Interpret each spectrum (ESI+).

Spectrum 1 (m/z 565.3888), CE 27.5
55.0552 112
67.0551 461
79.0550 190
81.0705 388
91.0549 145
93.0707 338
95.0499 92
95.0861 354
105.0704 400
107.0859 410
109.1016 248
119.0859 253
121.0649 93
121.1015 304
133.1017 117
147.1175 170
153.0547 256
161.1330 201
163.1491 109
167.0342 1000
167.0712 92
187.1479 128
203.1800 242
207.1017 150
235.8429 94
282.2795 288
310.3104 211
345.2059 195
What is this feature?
Fragments with one fitting formula: 161.1330 C12H17+, 153.0547 C8H9O3+, 147.1175 C11H15+, 133.1017 C10H13+, 121.1015 C9H13+, 121.0649 C8H9O+, 119.0859 C9H11+, 109.1016 C8H13+, 107.0859 C8H11+, 105.0704 C8H9+, 95.0861 C7H11+.

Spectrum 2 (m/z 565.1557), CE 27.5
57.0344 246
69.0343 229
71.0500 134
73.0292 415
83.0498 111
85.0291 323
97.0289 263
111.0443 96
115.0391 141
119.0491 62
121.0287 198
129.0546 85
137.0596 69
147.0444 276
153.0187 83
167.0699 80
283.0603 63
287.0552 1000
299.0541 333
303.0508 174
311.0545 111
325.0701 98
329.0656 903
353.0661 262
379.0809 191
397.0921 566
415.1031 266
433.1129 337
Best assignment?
Tentatively CC1OC(OC2C(Oc3c(-c4ccc(O)cc4)oc4cc(O)cc(O)c4c3=O)OCC(O)C2O)C(O)C(O)C1O or a related isomer (C26H28O14, [M+H]+).
Peak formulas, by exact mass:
57.0344: C3H5O+
69.0343: C4H5O+
71.0500: C4H7O+
73.0292: C3H5O2+
83.0498: C5H7O+
85.0291: C4H5O2+
97.0289: C5H5O2+
111.0443: C6H7O2+
115.0391: C5H7O3+
119.0491: C8H7O+
121.0287: C7H5O2+
129.0546: C6H9O3+
137.0596: C8H9O2+
147.0444: C9H7O2+
153.0187: C7H5O4+
167.0699: C9H11O3+
283.0603: C16H11O5+
287.0552: C15H11O6+
303.0508: C15H11O7+
329.0656: C17H13O7+
353.0661: C19H13O7+
397.0921: C21H17O8+
415.1031: C21H19O9+
433.1129: C21H21O10+

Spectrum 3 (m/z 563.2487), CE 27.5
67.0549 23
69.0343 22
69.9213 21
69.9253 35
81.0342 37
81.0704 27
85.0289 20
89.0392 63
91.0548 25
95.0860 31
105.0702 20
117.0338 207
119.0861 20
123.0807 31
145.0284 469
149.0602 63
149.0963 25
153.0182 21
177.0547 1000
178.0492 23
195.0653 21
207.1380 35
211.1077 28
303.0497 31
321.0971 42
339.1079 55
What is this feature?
C29H39O11+; most likely C29H38O11 as [M+H]+. No structure assigned.
Peak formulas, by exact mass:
89.0392: C7H5+
117.0338: C8H5O+
145.0284: C9H5O2+
149.0602: C9H9O2+
177.0547: C10H9O3+
321.0971: C16H17O7+
339.1079: C16H19O8+

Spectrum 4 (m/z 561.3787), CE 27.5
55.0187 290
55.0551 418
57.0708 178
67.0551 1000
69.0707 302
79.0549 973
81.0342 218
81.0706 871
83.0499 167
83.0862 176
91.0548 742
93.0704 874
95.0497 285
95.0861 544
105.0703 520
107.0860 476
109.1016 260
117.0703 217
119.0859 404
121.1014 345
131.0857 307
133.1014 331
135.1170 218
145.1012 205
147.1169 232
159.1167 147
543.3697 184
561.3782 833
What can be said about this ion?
C33H53O7+; most likely C33H52O7 as [M+H]+. No structure assigned.
Peak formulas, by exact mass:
55.0187: C3H3O+
55.0551: C4H7+
57.0708: C4H9+
67.0551: C5H7+
69.0707: C5H9+
79.0549: C6H7+
81.0342: C5H5O+
81.0706: C6H9+
83.0499: C5H7O+
83.0862: C6H11+
91.0548: C7H7+
93.0704: C7H9+
95.0497: C6H7O+
95.0861: C7H11+
105.0703: C8H9+
107.0860: C8H11+
109.1016: C8H13+
117.0703: C9H9+
119.0859: C9H11+
121.1014: C9H13+
131.0857: C10H11+
133.1014: C10H13+
135.1170: C10H15+
145.1012: C11H13+
147.1169: C11H15+
159.1167: C12H15+
543.3697: C33H51O6+ (H2O lost)
561.3782: C33H53O7+ (precursor)

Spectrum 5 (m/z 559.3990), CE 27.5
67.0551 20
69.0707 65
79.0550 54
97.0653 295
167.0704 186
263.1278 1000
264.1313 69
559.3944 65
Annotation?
Tentative formulas, best first: C34H55O6+ (63% of fragment height). Under C34H55O6+: main product ions: 263.1278 C15H19O4+, 167.0704 C9H11O3+, 97.0653 C6H9O+, 79.0550 C6H7+, 69.0707 C5H9+.

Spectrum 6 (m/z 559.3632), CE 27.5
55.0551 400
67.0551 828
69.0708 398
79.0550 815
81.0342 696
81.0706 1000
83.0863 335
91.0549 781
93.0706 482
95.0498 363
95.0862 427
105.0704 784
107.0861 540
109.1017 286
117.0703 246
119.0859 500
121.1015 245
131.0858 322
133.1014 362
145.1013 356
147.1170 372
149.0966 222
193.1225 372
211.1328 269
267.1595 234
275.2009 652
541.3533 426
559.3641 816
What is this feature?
Tentative composition C33H51O7+.
Peak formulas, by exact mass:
55.0551: C4H7+
67.0551: C5H7+
69.0708: C5H9+
79.0550: C6H7+
81.0342: C5H5O+
81.0706: C6H9+
83.0863: C6H11+
91.0549: C7H7+
93.0706: C7H9+
95.0498: C6H7O+
95.0862: C7H11+
105.0704: C8H9+
107.0861: C8H11+
109.1017: C8H13+
117.0703: C9H9+
119.0859: C9H11+
121.1015: C9H13+
131.0858: C10H11+
133.1014: C10H13+
145.1013: C11H13+
147.1170: C11H15+
149.0966: C10H13O+
193.1225: C12H17O2+
211.1328: C12H19O3+
267.1595: C15H23O4+
275.2009: C18H27O2+
541.3533: C33H49O6+ (H2O lost)
559.3641: C33H51O7+ (precursor)

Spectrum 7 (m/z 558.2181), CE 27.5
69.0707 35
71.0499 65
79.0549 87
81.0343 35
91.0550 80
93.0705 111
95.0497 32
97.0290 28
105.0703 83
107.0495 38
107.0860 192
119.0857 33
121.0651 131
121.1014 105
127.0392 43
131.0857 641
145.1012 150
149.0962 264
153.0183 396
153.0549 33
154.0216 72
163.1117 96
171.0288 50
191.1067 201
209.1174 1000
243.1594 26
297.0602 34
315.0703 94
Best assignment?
Tentatively CC(C=CCC1C(=O)CCC1CC(=O)O)OC1OC(COC(=O)c2cc(O)c(O)c(O)c2)C(O)C(O)C1O or a related isomer (C25H32O13, [M+NH4]+). Likely class: Fatty Acyls.
Candidates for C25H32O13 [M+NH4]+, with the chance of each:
CC(C=CCC1C(=O)CCC1CC(=O)O)OC1OC(COC(=O)c2cc(O)c(O)c(O)c2)C(O)C(O)C1O: 0.06
O=C(O)CC1CCC(=O)C1CC=CCCOC1OC(COC(=O)c2cc(O)c(O)c(O)c2)C(O)C(O)C1O: 0.06
none of these: 0.88
Peak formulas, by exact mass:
71.0499: C4H7O+
79.0549: C6H7+
91.0550: C7H7+
93.0705: C7H9+
105.0703: C8H9+
107.0860: C8H11+
121.0651: C8H9O+
121.1014: C9H13+
127.0392: C6H7O3+
131.0857: C10H11+
145.1012: C11H13+
149.0962: C10H13O+
153.0183: C7H5O4+
163.1117: C11H15O+
171.0288: C7H7O5+
191.1067: C12H15O2+
209.1174: C12H17O3+

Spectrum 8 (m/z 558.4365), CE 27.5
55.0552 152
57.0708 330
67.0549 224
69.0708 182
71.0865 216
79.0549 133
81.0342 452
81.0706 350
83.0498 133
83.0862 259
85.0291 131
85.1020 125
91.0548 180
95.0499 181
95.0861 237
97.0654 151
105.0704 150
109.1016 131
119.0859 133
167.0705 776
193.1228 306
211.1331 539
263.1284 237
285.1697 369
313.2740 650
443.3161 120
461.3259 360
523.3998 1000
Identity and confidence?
Tentative composition C31H60NO7+.
Peak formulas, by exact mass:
55.0552: C4H7+
57.0708: C4H9+
67.0549: C5H7+
69.0708: C5H9+
71.0865: C5H11+
79.0549: C6H7+
81.0342: C5H5O+
81.0706: C6H9+
83.0498: C5H7O+
83.0862: C6H11+
85.0291: C4H5O2+
85.1020: C6H13+
91.0548: C7H7+
95.0499: C6H7O+
95.0861: C7H11+
97.0654: C6H9O+
105.0704: C8H9+
109.1016: C8H13+
119.0859: C9H11+
167.0705: C9H11O3+
193.1228: C12H17O2+
211.1331: C12H19O3+
263.1284: C15H19O4+
285.1697: C15H25O5+
313.2740: C19H37O3+
523.3998: C31H55O6+ (H2O + NH3 lost)

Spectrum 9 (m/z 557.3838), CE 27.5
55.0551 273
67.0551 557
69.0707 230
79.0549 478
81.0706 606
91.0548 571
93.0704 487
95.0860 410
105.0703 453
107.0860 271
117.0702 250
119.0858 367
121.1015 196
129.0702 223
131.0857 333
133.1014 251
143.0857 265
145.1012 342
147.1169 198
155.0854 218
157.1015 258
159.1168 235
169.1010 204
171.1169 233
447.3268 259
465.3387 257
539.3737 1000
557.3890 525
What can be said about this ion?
Neutral losses: H2O to 539.3737. Fragments with one fitting formula: 171.1169 C13H15+, 169.1010 C13H13+, 159.1168 C12H15+, 157.1015 C12H13+, 155.0854 C12H11+, 147.1169 C11H15+, 145.1012 C11H13+, 143.0857 C11H11+, 133.1014 C10H13+, 131.0857 C10H11+, 129.0702 C10H9+, 121.1015 C9H13+, 119.0858 C9H11+, 117.0702 C9H9+, 107.0860 C8H11+, 105.0703 C8H9+, 95.0860 C7H11+, 93.0704 C7H9+, 91.0548 C7H7+.

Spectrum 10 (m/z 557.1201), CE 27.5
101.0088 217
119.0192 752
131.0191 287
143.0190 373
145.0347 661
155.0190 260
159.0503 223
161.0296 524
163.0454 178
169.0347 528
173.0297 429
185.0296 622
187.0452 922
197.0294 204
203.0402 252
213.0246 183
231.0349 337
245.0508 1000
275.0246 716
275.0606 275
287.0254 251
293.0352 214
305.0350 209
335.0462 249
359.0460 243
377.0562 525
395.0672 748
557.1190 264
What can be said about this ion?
Neutral losses: C6H10O5 to 395.0672, C6H12O6 to 377.0562.

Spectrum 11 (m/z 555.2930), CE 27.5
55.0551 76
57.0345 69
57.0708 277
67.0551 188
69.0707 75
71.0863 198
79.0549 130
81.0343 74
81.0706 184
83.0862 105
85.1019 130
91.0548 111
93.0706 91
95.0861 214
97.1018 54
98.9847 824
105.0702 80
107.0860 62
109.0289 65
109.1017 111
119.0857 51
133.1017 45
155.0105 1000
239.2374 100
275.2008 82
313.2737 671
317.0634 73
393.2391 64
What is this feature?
A weak lead: LPI 16:0, C25H49O12P, [M+H-H2O]+.
Peak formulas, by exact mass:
55.0551: C4H7+
57.0345: C3H5O+
57.0708: C4H9+
67.0551: C5H7+
69.0707: C5H9+
71.0863: C5H11+
79.0549: C6H7+
81.0343: C5H5O+
81.0706: C6H9+
83.0862: C6H11+
85.1019: C6H13+
91.0548: C7H7+
93.0706: C7H9+
95.0861: C7H11+
97.1018: C7H13+
98.9847: H4O4P+
105.0702: C8H9+
107.0860: C8H11+
109.0289: C6H5O2+
109.1017: C8H13+
119.0857: C9H11+
133.1017: C10H13+
155.0105: C3H8O5P+
239.2374: C16H31O+
275.2008: C18H27O2+
313.2737: C19H37O3+
317.0634: C9H18O10P+

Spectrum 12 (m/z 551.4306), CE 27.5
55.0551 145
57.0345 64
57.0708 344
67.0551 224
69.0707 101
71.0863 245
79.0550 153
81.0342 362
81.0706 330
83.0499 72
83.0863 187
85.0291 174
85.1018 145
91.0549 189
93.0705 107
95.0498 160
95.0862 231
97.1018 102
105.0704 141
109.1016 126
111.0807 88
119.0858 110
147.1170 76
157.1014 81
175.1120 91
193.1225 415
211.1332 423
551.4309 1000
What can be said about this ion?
Tentative composition C33H59O6+.
Peak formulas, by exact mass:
55.0551: C4H7+
57.0345: C3H5O+
57.0708: C4H9+
67.0551: C5H7+
69.0707: C5H9+
71.0863: C5H11+
79.0550: C6H7+
81.0342: C5H5O+
81.0706: C6H9+
83.0499: C5H7O+
83.0863: C6H11+
85.0291: C4H5O2+
85.1018: C6H13+
91.0549: C7H7+
93.0705: C7H9+
95.0498: C6H7O+
95.0862: C7H11+
97.1018: C7H13+
105.0704: C8H9+
109.1016: C8H13+
111.0807: C7H11O+
119.0858: C9H11+
147.1170: C11H15+
157.1014: C12H13+
175.1120: C12H15O+
193.1225: C12H17O2+
211.1332: C12H19O3+
551.4309: C33H59O6+ (precursor)

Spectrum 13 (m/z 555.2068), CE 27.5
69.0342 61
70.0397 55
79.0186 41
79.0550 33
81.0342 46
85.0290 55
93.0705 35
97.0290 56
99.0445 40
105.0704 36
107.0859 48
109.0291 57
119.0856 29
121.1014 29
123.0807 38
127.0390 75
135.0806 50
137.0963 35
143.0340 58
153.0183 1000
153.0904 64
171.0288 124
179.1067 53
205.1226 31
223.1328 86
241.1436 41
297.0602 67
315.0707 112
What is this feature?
C26H35O13+; most likely C26H34O13 as [M+H]+. No structure assigned.
Candidates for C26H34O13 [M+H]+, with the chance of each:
CC(C=CC1(O)C2(C)COC1(C)CC(=O)C2)OC1OC(COC(=O)c2cc(O)c(O)c(O)c2)C(O)C(O)C1O: 0.15
none of these: 0.85
Peak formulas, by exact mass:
69.0342: C4H5O+
79.0186: C5H3O+
81.0342: C5H5O+
85.0290: C4H5O2+
97.0290: C5H5O2+
99.0445: C5H7O2+
107.0859: C8H11+
109.0291: C6H5O2+
127.0390: C6H7O3+
135.0806: C9H11O+
143.0340: C6H7O4+
153.0183: C7H5O4+
153.0904: C9H13O2+
171.0288: C7H7O5+
179.1067: C11H15O2+
223.1328: C13H19O3+
241.1436: C13H21O4+
297.0602: C13H13O8+
315.0707: C13H15O9+

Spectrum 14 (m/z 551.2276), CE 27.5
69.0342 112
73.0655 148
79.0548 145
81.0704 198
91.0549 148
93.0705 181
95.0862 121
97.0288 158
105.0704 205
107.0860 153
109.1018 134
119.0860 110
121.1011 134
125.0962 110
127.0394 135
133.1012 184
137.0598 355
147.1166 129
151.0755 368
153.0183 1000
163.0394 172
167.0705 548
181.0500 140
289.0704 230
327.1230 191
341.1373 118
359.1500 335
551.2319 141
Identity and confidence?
Tentative composition C31H35O9+.
Peak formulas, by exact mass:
69.0342: C4H5O+
73.0655: C4H9O+
79.0548: C6H7+
81.0704: C6H9+
91.0549: C7H7+
93.0705: C7H9+
95.0862: C7H11+
97.0288: C5H5O2+
105.0704: C8H9+
107.0860: C8H11+
109.1018: C8H13+
119.0860: C9H11+
121.1011: C9H13+
125.0962: C8H13O+
127.0394: C6H7O3+
133.1012: C10H13+
137.0598: C8H9O2+
147.1166: C11H15+
151.0755: C9H11O2+
153.0183: C7H5O4+
163.0394: C9H7O3+
167.0705: C9H11O3+
181.0500: C9H9O4+
289.0704: C15H13O6+
327.1230: C19H19O5+
359.1500: C20H23O6+
551.2319: C31H35O9+ (precursor)

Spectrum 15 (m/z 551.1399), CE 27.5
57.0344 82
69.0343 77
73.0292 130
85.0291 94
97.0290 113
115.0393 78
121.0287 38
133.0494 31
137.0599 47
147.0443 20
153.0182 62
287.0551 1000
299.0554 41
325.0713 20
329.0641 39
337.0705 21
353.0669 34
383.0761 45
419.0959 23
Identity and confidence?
Tentatively O=c1c(OC2OC(CO)C(O)C2OC2OCC(O)C(O)C2O)c(-c2ccc(O)cc2)oc2cc(O)cc(O)c12 or a related isomer (C25H26O14, [M+H]+). Likely class: Flavonoids.
Candidates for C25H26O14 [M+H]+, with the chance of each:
O=c1c(OC2OC(CO)C(O)C2OC2OCC(O)C(O)C2O)c(-c2ccc(O)cc2)oc2cc(O)cc(O)c12: 0.15
O=c1c(OC2OCC(O)C(O)C2OC2OCC(O)C(O)C2O)c(-c2ccc(O)cc2)oc2cc(O)cc(O)c12: 0.04
none of these: 0.81
Peak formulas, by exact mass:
57.0344: C3H5O+
69.0343: C4H5O+
73.0292: C3H5O2+
85.0291: C4H5O2+
97.0290: C5H5O2+
115.0393: C5H7O3+
137.0599: C8H9O2+
153.0182: C7H5O4+
287.0551: C15H11O6+
299.0554: C16H11O6+
383.0761: C20H15O8+

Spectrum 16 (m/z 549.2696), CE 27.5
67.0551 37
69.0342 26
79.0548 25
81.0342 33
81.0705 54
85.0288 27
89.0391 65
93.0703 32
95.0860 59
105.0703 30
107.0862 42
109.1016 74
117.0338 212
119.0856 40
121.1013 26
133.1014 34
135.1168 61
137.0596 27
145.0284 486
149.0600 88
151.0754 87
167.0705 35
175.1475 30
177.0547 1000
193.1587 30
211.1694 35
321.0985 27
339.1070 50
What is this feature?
C29H41O10+; most likely C29H40O10 as [M+H]+. No structure assigned.
Peak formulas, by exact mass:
81.0705: C6H9+
89.0391: C7H5+
95.0860: C7H11+
107.0862: C8H11+
109.1016: C8H13+
117.0338: C8H5O+
119.0856: C9H11+
135.1168: C10H15+
145.0284: C9H5O2+
149.0600: C9H9O2+
151.0754: C9H11O2+
177.0547: C10H9O3+

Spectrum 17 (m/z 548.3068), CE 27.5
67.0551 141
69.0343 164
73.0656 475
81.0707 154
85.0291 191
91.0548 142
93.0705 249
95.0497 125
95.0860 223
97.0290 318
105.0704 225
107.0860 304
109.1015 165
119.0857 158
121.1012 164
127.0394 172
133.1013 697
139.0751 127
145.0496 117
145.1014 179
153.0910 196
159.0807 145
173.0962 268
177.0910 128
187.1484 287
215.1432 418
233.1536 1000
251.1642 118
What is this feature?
Tentative composition C26H46NO11+.
Peak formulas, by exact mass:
67.0551: C5H7+
69.0343: C4H5O+
73.0656: C4H9O+
81.0707: C6H9+
85.0291: C4H5O2+
91.0548: C7H7+
93.0705: C7H9+
95.0497: C6H7O+
95.0860: C7H11+
97.0290: C5H5O2+
105.0704: C8H9+
107.0860: C8H11+
109.1015: C8H13+
119.0857: C9H11+
121.1012: C9H13+
127.0394: C6H7O3+
133.1013: C10H13+
139.0751: C8H11O2+
145.0496: C6H9O4+
145.1014: C11H13+
153.0910: C9H13O2+
159.0807: C11H11O+
173.0962: C12H13O+
177.0910: C11H13O2+
187.1484: C14H19+
215.1432: C15H19O+
233.1536: C15H21O2+
251.1642: C15H23O3+

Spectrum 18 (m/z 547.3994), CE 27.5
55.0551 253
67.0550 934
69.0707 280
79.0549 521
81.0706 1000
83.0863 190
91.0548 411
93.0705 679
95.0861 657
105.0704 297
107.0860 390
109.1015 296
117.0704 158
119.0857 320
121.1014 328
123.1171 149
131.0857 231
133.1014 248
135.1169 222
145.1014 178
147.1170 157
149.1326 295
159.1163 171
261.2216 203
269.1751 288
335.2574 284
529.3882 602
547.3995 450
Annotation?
Tentative composition C33H55O6+.
Peak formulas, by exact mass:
55.0551: C4H7+
67.0550: C5H7+
69.0707: C5H9+
79.0549: C6H7+
81.0706: C6H9+
83.0863: C6H11+
91.0548: C7H7+
93.0705: C7H9+
95.0861: C7H11+
105.0704: C8H9+
107.0860: C8H11+
109.1015: C8H13+
117.0704: C9H9+
119.0857: C9H11+
121.1014: C9H13+
123.1171: C9H15+
131.0857: C10H11+
133.1014: C10H13+
135.1169: C10H15+
145.1014: C11H13+
147.1170: C11H15+
149.1326: C11H17+
159.1163: C12H15+
261.2216: C18H29O+
269.1751: C15H25O4+
529.3882: C33H53O5+ (H2O lost)
547.3995: C33H55O6+ (precursor)

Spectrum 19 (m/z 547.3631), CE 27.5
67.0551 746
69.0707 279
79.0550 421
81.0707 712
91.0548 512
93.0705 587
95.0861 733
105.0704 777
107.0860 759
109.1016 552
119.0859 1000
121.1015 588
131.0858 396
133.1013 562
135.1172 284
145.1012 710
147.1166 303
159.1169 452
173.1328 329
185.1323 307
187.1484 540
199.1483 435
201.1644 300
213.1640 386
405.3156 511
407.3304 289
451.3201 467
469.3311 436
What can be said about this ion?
C32H51O7+; most likely C32H50O7 as [M+H]+. No structure assigned.
Peak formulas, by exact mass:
67.0551: C5H7+
69.0707: C5H9+
79.0550: C6H7+
81.0707: C6H9+
91.0548: C7H7+
93.0705: C7H9+
95.0861: C7H11+
105.0704: C8H9+
107.0860: C8H11+
109.1016: C8H13+
119.0859: C9H11+
121.1015: C9H13+
131.0858: C10H11+
133.1013: C10H13+
135.1172: C10H15+
145.1012: C11H13+
147.1166: C11H15+
159.1169: C12H15+
173.1328: C13H17+
185.1323: C14H17+
187.1484: C14H19+
199.1483: C15H19+
201.1644: C15H21+
213.1640: C16H21+
405.3156: C29H41O+
407.3304: C29H43O+
469.3311: C30H45O4+ (C2H6O3 lost)

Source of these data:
Species named by the depositors: Syzygium hancei
Instrument: Q Exactive
Study: Reference metabolome of Syzygium hancei, several tissues, redundant spectra removed
